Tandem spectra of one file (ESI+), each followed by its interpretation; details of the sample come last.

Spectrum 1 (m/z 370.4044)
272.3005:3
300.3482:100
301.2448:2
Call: Best ion formula, uncertain: C24H52NO+. Some main peaks are unassigned, so the spectrum may be mixed. RT = 64.5 min

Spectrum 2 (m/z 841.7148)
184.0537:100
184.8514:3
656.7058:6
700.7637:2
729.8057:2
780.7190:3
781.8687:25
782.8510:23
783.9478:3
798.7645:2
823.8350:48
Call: Best ion formula, uncertain: C49H98N2O6P+. A better scan would help confirm this. RT = 64.5 min

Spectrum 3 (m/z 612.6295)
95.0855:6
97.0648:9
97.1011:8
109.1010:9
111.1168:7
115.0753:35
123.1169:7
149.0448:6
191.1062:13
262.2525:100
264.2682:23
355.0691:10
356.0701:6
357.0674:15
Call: Low-mass fragments fit 123.1169 C9H15+, 111.1168 C8H15+, 109.1010 C8H13+, 97.1011 C7H13+, 95.0855 C7H11+. Candidate ion formulas, none certain: C39H82NO3+ (72% of fragment height). RT = 64.5 min

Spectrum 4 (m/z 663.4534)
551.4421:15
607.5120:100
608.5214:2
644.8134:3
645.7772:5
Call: Composition C42H64O4P+; not identified further. A better scan would help confirm this. Some main peaks are unassigned, so the spectrum may be mixed. RT = 64.5 min

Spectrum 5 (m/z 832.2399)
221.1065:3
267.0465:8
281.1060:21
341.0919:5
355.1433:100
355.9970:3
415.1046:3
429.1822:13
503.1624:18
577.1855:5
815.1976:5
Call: Reads as siloxane background ion. A better scan would help confirm this. Estimated probability 0.93. RT = 64.5 min

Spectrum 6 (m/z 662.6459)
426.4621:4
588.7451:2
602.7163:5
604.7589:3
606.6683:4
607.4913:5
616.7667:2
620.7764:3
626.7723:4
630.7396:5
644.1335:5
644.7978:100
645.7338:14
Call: Composition C43H84NO3+; not identified further. A better scan would help confirm this. RT = 64.6 min

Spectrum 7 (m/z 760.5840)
184.0597:100 C8H10NO4+
184.8475:3
281.0487:2
505.1669:3
619.7332:6
724.8503:2
741.8903:7
742.8939:20
Call: Likely the lipid PC 34:1 (C42H82NO8P, [M+H]+). Estimated probability 0.70. RT = 64.6 min

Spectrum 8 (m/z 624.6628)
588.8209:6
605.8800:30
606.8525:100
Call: Reads as inorganic or metal-containing ion. A better scan would help confirm this. Estimated probability 0.75. RT = 64.7 min

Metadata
Sample origin: Homo sapiens
Acquired on: LTQ Orbitrap Velos
Treatment: icMERS-CoV infection
Method: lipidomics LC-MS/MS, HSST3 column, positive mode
Material: primary lung fibroblasts
Time: 36 h
Study: Primary human fibroblasts Lipidome response to an icMERS coronavirus (GNPS)
